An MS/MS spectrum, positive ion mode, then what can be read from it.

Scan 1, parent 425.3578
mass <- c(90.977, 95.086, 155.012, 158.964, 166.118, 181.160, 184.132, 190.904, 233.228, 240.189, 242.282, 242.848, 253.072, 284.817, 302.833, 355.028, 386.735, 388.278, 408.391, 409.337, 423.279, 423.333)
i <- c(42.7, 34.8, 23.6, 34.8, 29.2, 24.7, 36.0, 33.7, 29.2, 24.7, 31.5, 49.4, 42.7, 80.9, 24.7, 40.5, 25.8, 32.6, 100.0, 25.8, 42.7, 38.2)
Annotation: Low-mass fragments fit 95.086 C7H11+. No confident formula. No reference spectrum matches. Eluted at 506 s.

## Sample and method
Source: Homo sapiens
MS platform: impact
Preparation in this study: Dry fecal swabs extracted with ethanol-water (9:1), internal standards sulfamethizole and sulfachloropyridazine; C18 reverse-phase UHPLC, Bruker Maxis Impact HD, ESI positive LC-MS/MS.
Run details: extract: ethanol-water (9:1); time: day 0; material: feces; method: C18 reverse phase, ESI positive, Maxis Impact HD; clinical group: healthy
Study: Malawi Legume Study
